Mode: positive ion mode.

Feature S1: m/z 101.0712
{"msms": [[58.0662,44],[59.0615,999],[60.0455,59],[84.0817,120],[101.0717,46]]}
Not annotated. Eluted at 5.2 min.

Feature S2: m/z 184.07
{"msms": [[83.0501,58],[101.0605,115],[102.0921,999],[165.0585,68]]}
No annotation. Eluted at 5.2 min.

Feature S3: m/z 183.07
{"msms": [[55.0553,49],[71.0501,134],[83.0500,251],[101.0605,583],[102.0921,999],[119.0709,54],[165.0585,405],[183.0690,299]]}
Low-mass fragments fit 119.0709 C5H11O3+. Eluted at 5.2 min.

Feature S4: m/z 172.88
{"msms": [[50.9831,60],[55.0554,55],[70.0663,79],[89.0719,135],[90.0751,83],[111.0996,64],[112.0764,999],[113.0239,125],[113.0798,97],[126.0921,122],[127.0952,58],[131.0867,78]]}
No annotation. Eluted at 5.2 min.

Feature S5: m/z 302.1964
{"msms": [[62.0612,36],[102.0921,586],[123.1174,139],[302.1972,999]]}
Low-mass fragments fit 123.1174 C9H15+, 102.0921 C5H12NO+. Eluted at 5.2 min.

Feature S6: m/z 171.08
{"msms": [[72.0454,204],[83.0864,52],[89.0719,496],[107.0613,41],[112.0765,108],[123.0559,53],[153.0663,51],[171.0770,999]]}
Low-mass fragments fit 83.0864 C6H11+. Eluted at 5.2 min.

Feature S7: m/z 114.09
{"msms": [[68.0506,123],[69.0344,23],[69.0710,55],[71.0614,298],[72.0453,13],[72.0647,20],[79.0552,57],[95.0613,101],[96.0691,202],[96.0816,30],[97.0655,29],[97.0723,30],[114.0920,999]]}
Not annotated. Eluted at 5.2 min.

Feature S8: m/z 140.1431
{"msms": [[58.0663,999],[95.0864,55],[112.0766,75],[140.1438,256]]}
Low-mass fragments fit 95.0864 C7H11+. Eluted at 5.3 min.

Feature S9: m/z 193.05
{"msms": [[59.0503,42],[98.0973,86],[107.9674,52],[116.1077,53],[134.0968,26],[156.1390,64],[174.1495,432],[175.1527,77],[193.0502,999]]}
Unassigned. Eluted at 5.3 min.

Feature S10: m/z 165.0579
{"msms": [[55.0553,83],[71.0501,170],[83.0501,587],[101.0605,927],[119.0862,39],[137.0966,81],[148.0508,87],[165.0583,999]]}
Low-mass fragments fit 101.0605 C5H9O2+. Eluted at 5.3 min.

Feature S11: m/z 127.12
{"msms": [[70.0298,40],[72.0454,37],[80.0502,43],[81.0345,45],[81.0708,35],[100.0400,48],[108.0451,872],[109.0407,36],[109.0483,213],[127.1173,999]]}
Not annotated. Eluted at 5.3 min.

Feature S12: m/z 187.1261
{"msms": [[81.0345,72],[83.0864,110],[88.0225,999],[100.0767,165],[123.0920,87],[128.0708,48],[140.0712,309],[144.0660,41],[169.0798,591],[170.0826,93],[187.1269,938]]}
Low-mass fragments fit 83.0864 C6H11+. Eluted at 5.4 min.

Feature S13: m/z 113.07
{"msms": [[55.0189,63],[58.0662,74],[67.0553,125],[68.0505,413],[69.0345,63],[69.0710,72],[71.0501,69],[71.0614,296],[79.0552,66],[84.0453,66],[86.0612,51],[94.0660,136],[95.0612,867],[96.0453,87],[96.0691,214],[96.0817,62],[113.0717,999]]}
Low-mass fragments fit 96.0453 C5H6NO+, 95.0612 C5H7N2+, 84.0453 C4H6NO+, 71.0501 C4H7O+. Eluted at 5.4 min.

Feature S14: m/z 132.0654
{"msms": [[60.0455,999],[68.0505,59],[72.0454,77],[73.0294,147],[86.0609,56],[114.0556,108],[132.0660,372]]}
Low-mass fragments fit 114.0556 C5H8NO2+, 86.0609 C4H8NO+, 73.0294 C3H5O2+, 72.0454 C3H6NO+. Eluted at 5.4 min.

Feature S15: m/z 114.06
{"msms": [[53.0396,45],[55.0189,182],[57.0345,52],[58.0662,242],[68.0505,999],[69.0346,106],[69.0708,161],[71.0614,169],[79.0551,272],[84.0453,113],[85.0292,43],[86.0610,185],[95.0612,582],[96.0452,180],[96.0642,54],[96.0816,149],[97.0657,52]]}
Not annotated. Eluted at 5.4 min.

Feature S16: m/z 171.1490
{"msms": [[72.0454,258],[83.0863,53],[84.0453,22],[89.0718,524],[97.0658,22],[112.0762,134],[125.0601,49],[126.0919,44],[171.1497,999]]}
Low-mass fragments fit 126.0919 C7H12NO+, 112.0762 C6H10NO+, 89.0718 C3H9N2O+, 83.0863 C6H11+, 72.0454 C3H6NO+. Eluted at 5.4 min.

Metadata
Organism: Solirubrobacter_sp
MS platform: Q Exactive
Preparation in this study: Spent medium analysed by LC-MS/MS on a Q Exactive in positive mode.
Strain: URHD0082
Method: Q Exactive, positive mode, LC-MS/MS
Treatment: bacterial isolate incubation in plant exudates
Material: spent medium
Study: Avena isolates exudates uptake
